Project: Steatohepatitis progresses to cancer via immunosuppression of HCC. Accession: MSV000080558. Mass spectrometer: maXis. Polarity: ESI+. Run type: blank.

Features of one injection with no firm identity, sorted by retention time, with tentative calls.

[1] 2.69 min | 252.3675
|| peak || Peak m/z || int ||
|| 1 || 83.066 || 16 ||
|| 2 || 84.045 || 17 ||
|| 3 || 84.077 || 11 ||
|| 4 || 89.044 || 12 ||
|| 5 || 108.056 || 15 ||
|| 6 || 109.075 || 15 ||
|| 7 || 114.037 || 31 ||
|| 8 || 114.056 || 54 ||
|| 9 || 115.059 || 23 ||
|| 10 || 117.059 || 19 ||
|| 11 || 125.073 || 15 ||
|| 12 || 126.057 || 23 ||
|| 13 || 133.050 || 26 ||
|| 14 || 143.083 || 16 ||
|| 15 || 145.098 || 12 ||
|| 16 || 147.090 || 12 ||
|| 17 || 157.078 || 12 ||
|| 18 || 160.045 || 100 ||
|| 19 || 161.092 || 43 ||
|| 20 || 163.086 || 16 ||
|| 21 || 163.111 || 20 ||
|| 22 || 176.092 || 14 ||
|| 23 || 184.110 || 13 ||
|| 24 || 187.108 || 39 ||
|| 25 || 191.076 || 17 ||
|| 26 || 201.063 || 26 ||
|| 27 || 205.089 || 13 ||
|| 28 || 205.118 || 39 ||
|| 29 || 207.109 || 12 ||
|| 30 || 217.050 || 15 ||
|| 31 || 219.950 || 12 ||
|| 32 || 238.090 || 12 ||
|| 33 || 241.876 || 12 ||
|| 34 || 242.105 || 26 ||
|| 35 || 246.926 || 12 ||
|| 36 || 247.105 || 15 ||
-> Unknown.

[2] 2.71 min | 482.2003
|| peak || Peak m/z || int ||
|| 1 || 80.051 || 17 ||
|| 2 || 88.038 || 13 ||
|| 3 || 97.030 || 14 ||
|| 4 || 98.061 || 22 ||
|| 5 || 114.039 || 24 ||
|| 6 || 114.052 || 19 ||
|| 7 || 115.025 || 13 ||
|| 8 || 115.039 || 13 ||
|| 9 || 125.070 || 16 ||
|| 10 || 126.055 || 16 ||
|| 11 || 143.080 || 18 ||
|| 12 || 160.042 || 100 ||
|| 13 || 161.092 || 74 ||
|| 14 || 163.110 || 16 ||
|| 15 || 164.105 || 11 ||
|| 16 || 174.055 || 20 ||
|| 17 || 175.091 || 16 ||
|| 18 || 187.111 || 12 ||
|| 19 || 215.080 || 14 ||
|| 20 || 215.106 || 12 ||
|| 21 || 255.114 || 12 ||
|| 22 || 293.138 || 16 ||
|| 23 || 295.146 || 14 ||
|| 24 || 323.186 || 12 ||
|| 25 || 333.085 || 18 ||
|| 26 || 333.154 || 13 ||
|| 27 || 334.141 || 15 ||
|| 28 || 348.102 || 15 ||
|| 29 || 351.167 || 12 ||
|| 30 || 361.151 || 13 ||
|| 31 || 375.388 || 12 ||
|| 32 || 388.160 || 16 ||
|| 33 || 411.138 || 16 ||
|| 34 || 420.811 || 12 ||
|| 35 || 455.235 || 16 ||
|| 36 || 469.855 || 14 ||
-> Low-mass fragments fit 97.030 C5H5O2+, 88.038 C3H6NO2+, 80.051 C5H6N+.

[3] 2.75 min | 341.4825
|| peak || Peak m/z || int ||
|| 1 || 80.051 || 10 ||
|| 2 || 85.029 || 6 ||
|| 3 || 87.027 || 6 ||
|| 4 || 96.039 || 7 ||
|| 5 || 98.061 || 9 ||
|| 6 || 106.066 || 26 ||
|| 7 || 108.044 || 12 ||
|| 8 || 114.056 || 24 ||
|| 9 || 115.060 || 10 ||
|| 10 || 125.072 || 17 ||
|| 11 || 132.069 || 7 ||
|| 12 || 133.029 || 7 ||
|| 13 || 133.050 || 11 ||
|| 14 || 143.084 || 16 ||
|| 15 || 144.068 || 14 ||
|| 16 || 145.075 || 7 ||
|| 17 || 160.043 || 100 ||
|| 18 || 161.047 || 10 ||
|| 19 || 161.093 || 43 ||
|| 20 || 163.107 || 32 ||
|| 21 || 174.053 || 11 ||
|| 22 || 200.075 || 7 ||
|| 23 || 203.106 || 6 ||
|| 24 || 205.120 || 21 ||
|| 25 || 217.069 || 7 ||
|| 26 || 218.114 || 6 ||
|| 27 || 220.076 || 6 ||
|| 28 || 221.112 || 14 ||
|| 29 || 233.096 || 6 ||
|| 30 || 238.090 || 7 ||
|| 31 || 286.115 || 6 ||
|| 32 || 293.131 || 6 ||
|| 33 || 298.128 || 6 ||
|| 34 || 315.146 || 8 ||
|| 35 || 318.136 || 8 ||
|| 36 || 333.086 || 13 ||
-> Low-mass fragments fit 114.056 C5H8NO2+, 106.066 C7H8N+, 98.061 C5H8NO+, 85.029 C4H5O2+, 80.051 C5H6N+.

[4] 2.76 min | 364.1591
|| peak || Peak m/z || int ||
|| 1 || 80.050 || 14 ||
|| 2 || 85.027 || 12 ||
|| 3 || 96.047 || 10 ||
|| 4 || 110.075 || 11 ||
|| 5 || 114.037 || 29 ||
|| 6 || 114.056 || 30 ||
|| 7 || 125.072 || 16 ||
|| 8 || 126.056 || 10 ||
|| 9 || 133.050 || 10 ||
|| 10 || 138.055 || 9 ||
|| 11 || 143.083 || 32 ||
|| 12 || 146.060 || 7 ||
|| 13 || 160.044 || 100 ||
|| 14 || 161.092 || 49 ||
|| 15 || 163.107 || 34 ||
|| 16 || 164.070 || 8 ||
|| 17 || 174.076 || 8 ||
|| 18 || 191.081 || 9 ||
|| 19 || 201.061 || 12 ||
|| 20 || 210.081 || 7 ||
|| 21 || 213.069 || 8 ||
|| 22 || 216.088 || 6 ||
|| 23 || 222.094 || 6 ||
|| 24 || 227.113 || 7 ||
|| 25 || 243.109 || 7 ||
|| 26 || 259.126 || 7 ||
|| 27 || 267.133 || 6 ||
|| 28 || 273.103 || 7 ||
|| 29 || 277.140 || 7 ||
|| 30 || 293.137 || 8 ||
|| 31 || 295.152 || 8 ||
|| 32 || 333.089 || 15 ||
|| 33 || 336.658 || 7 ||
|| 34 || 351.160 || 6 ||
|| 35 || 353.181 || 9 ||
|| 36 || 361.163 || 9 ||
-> Low-mass fragments fit 126.056 C6H8NO2+, 125.072 C6H9N2O+, 114.056 C5H8NO2+, 80.050 C5H6N+.

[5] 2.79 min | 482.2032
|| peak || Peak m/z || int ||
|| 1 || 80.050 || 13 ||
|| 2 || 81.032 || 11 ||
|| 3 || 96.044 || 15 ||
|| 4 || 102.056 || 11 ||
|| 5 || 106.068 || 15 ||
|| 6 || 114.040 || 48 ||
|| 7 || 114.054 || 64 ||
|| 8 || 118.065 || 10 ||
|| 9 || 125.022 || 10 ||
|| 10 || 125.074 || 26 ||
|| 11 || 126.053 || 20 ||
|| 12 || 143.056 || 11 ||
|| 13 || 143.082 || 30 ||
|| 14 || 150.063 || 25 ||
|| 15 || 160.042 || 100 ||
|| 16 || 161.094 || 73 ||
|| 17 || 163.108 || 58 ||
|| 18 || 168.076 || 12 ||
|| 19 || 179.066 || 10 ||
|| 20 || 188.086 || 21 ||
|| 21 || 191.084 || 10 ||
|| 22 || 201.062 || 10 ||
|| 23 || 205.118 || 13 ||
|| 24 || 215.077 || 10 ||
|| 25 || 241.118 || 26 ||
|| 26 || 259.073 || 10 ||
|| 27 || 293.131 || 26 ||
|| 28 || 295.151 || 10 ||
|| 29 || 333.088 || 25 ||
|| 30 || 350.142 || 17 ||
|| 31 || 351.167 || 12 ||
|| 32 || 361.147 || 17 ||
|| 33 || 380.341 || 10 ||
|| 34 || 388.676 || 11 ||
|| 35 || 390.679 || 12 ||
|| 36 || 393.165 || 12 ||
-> Low-mass fragments fit 102.056 C4H8NO2+, 80.050 C5H6N+.

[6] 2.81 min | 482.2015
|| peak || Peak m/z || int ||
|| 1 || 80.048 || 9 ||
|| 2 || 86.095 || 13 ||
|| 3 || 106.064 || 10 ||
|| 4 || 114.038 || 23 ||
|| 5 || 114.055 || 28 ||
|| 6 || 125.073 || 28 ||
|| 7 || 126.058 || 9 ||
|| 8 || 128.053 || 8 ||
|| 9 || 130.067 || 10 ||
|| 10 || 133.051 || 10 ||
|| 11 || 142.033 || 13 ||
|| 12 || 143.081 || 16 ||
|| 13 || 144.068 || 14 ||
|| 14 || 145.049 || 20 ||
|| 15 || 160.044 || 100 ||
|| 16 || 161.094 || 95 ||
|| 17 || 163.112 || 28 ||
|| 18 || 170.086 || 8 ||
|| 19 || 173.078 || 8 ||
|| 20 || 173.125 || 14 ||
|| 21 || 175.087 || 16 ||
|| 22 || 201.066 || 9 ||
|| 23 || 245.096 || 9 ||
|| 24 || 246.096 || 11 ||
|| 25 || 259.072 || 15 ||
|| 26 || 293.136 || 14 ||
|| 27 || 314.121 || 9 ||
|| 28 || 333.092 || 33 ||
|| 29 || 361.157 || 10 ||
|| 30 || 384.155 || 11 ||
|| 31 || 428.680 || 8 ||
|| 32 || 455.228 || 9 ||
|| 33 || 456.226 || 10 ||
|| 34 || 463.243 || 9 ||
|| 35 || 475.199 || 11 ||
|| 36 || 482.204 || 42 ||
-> Low-mass fragments fit 114.055 C5H8NO2+, 86.095 C5H12N+.

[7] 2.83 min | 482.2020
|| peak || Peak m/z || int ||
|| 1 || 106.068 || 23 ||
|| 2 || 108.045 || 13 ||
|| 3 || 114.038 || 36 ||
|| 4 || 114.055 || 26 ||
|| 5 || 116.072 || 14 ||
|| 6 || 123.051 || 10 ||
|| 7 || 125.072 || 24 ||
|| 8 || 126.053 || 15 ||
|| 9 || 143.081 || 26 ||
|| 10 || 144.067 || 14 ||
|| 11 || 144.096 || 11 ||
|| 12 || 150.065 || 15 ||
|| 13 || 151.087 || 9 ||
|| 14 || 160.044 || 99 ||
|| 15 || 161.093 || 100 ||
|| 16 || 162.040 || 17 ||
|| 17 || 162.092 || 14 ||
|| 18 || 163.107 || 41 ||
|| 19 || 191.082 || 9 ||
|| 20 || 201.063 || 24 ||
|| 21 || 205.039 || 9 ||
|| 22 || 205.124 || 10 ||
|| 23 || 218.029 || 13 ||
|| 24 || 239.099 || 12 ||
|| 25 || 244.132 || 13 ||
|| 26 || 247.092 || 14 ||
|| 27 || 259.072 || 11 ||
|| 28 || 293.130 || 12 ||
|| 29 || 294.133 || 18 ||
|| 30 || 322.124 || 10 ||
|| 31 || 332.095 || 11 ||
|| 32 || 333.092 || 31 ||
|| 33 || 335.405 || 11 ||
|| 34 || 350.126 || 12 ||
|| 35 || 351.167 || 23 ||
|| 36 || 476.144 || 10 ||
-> Low-mass fragments fit 116.072 C5H10NO2+, 114.055 C5H8NO2+.

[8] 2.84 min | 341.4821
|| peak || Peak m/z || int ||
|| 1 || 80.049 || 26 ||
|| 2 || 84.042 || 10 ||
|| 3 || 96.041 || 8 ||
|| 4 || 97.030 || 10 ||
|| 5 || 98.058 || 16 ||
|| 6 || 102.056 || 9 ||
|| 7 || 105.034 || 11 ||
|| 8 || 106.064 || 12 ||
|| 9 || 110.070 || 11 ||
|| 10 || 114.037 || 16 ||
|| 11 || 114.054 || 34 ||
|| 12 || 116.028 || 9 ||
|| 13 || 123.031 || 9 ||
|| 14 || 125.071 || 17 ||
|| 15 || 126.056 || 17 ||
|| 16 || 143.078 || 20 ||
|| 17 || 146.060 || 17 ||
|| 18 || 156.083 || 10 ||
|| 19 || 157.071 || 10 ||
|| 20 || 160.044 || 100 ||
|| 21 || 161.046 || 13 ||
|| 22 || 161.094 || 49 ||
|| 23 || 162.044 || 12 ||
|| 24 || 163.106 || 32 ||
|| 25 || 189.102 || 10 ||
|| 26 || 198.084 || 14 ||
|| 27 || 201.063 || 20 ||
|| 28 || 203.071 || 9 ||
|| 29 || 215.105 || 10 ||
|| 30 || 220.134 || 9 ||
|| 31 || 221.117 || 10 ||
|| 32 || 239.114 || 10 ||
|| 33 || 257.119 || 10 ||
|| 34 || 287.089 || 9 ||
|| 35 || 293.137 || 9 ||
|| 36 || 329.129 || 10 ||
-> Low-mass fragments fit 102.056 C4H8NO2+.

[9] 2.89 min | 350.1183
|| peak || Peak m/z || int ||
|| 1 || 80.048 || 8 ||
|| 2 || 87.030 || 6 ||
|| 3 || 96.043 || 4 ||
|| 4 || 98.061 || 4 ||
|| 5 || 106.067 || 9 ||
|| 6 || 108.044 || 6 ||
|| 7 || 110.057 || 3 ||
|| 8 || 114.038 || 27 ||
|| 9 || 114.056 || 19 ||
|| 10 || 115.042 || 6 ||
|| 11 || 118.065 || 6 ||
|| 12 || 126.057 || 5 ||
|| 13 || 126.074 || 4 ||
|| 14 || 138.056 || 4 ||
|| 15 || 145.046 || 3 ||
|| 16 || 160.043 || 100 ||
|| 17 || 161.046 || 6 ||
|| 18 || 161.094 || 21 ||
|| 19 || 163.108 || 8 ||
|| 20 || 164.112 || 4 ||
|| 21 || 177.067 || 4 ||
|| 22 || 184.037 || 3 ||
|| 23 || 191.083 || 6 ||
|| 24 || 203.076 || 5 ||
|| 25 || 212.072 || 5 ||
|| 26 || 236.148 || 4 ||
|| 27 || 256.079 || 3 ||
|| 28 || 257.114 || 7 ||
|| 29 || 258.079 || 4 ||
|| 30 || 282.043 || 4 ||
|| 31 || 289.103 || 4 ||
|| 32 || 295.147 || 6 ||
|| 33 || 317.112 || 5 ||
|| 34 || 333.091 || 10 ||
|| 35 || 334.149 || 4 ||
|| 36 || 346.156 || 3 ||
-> [M+H]+ of C16H19N3O4S; a weak lead is Ampicillin, CC1(C)SC2C(NC(=O)C(N)c3ccccc3)C(=O)N2C1C(=O)O or something close to it. Estimated probability 0.56.
Ranked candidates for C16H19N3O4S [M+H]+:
- Ampicillin, CC1(C)SC2C(NC(=O)C(N)c3ccccc3)C(=O)N2C1C(=O)O 0.56
- other 0.44
Peak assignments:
- 333.091: C16H17N2O4S+ (loss of NH3)
- 289.103: C15H17N2O2S+ (loss of CH3NO2)
- 163.108: C6H15N2O3+ (loss of C10H5NOS)
- 161.094: C6H13N2O3+ (loss of C10H7NOS)
- 160.043: C6H10NO2S+ (loss of C10H10N2O2)
- 138.056: C7H8NO2+
- 118.065: C8H8N+
- 114.056: C5H8NO2+
- 114.038: C5H8NS+
- 108.044: C6H6NO+
- 106.067: C7H8N+
- 80.048: C5H6N+

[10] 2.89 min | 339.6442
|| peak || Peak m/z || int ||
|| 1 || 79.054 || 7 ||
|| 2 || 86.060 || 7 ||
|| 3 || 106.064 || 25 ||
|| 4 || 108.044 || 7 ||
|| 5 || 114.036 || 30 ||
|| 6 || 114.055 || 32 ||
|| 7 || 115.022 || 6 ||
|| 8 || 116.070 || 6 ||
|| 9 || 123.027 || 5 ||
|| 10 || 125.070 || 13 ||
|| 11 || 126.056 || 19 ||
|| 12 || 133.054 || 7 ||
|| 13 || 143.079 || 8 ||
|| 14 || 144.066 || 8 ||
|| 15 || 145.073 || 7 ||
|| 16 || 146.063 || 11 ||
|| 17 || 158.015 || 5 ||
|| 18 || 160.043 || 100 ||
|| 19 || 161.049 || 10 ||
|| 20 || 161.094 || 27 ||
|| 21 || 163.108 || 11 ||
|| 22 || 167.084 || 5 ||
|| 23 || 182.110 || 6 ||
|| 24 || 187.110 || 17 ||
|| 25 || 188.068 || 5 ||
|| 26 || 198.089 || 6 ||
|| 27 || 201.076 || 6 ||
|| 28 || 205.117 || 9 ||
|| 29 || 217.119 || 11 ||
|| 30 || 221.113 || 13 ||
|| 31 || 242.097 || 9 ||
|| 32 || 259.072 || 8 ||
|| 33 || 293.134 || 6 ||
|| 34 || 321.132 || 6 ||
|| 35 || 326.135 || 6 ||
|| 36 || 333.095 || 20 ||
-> Low-mass fragments fit 116.070 C5H10NO2+, 86.060 C4H8NO+.

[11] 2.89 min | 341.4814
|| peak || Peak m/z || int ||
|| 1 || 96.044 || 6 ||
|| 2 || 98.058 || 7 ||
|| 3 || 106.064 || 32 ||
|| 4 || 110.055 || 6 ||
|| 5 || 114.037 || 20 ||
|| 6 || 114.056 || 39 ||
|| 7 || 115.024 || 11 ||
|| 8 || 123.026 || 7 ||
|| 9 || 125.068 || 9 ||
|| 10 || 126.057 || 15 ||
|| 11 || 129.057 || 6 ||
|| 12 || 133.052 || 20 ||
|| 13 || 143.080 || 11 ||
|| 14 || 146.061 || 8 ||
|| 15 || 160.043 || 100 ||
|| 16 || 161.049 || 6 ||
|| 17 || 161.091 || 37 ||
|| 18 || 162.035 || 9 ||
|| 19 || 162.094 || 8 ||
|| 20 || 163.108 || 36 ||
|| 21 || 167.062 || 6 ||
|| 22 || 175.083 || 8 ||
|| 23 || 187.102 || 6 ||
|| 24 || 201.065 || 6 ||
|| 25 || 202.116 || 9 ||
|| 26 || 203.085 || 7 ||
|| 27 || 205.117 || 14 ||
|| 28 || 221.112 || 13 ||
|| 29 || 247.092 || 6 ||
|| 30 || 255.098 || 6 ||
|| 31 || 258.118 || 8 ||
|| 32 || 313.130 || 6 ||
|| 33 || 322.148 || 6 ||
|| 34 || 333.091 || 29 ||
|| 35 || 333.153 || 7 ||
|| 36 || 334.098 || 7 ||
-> Low-mass fragments fit 114.056 C5H8NO2+.

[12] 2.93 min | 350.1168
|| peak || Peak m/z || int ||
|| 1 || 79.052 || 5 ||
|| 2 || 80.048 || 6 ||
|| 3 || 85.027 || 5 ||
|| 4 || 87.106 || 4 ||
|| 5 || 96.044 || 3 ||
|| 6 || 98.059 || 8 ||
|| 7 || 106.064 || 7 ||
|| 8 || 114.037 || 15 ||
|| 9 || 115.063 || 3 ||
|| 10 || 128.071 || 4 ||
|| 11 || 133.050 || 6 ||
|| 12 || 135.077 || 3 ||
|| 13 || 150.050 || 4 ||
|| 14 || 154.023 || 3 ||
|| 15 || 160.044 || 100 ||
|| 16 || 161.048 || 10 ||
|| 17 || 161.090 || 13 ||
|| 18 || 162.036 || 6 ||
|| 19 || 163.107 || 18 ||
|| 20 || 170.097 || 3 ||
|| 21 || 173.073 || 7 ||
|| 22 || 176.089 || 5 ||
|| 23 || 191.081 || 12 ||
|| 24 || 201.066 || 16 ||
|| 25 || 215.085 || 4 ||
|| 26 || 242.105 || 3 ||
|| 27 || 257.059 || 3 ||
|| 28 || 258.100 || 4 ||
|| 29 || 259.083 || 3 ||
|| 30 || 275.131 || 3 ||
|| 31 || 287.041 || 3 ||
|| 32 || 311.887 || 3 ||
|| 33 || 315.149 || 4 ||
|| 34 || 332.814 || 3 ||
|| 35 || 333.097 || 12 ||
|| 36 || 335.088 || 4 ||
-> [M+H]+ of C16H19N3O4S; a weak lead is Ampicillin, CC1(C)SC2C(NC(=O)C(N)c3ccccc3)C(=O)N2C1C(=O)O or something close to it. Estimated probability 0.56.
Ranked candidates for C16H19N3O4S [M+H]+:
- Ampicillin, CC1(C)SC2C(NC(=O)C(N)c3ccccc3)C(=O)N2C1C(=O)O 0.56
- Penicillin T, CC1(C)SC2C(NC(=O)Cc3ccc(N)cc3)C(=O)N2C1C(=O)O 0.03
- other 0.41
Peak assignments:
- 201.066: C11H9N2O2+ (loss of C5H11NO2S)
- 191.081: C10H11N2O2+ (loss of C6H9NO2S)
- 173.073: C7H13N2OS+ (loss of C9H7NO3)
- 163.107: C6H15N2O3+ (loss of C10H5NOS)
- 162.036: C9H8NS+ (loss of C7H12N2O4)
- 161.090: C6H13N2O3+ (loss of C10H7NOS)
- 160.044: C6H10NO2S+ (loss of C10H10N2O2)
- 150.050: C3H8N3O4+
- 133.050: C5H9O4+
- 114.037: C5H8NS+
- 106.064: C7H8N+
- 98.059: C5H8NO+
- 85.027: C4H5O2+
- 80.048: C5H6N+

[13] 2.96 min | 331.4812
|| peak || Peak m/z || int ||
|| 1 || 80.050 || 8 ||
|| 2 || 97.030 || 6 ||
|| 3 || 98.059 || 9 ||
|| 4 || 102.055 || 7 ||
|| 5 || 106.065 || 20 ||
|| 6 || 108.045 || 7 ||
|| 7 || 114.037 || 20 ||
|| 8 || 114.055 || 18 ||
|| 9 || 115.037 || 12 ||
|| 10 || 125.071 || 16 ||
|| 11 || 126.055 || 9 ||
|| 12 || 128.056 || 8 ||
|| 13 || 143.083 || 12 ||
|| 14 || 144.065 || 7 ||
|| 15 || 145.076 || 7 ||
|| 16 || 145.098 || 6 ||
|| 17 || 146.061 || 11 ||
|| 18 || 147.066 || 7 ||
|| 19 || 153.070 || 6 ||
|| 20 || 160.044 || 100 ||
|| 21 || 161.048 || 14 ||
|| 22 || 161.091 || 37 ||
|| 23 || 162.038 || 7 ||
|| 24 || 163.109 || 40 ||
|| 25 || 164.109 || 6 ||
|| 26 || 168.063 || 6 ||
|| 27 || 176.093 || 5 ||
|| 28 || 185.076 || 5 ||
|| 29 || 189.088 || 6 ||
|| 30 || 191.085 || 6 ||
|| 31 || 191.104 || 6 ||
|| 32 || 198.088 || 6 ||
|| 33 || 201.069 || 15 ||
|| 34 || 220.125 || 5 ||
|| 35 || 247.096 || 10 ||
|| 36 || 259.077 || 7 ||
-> Low-mass fragments fit 114.055 C5H8NO2+, 102.055 C4H8NO2+, 80.050 C5H6N+.

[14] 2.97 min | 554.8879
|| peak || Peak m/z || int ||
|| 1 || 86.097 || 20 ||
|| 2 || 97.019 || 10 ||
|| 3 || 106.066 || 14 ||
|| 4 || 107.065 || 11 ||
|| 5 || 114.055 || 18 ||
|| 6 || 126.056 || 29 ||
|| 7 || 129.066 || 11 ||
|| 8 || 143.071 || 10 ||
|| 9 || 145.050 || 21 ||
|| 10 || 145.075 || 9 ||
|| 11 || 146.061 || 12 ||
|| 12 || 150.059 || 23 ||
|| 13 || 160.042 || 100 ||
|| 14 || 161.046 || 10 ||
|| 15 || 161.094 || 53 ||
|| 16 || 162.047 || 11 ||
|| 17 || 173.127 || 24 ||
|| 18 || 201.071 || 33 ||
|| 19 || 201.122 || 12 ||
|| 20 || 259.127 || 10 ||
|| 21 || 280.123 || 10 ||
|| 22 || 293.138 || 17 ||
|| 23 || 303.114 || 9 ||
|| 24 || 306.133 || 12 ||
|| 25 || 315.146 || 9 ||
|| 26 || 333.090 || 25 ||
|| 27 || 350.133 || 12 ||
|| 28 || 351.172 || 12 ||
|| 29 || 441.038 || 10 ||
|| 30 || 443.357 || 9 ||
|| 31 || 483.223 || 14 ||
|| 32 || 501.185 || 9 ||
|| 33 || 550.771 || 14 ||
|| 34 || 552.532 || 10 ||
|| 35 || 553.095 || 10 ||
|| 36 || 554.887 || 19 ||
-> Low-mass fragments fit 114.055 C5H8NO2+, 86.097 C5H12N+.

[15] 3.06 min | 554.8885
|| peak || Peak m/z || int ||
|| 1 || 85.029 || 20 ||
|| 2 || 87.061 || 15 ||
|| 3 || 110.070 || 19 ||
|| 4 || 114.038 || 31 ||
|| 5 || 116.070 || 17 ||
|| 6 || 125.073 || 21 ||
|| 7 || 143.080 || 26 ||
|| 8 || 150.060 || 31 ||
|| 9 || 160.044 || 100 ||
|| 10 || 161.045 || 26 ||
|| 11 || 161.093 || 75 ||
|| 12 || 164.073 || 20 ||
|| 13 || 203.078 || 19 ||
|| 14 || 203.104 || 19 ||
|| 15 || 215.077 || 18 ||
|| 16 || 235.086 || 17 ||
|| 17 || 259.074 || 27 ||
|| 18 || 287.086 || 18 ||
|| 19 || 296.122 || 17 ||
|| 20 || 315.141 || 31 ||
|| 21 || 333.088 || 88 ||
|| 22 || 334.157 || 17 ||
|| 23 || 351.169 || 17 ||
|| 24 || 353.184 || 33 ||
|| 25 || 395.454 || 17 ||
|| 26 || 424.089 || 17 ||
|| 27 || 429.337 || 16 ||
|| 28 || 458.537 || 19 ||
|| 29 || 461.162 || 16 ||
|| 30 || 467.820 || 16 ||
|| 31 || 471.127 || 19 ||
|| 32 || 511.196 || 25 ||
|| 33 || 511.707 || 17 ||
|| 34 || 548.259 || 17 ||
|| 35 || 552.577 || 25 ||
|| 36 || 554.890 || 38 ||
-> Low-mass fragments fit 116.070 C5H10NO2+, 85.029 C4H5O2+.

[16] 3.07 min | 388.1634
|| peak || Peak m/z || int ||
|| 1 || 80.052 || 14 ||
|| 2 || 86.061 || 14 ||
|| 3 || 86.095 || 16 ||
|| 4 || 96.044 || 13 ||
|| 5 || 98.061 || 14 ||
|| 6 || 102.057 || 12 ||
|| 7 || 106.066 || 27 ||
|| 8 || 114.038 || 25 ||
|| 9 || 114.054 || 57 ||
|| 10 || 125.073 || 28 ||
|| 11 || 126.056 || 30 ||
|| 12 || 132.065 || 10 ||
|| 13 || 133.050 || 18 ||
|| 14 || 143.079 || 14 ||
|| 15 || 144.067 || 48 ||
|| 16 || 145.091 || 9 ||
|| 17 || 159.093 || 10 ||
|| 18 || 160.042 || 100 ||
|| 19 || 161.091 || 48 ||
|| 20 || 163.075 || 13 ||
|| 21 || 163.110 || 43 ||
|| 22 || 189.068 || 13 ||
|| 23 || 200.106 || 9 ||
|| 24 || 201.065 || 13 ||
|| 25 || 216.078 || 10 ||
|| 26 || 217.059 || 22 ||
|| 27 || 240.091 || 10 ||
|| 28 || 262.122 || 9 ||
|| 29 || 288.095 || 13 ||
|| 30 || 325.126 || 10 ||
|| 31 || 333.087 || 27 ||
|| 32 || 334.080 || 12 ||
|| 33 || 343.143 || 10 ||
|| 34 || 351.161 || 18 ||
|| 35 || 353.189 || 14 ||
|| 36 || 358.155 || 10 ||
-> Low-mass fragments fit 132.065 C5H10NO3+, 86.095 C5H12N+, 86.061 C4H8NO+.
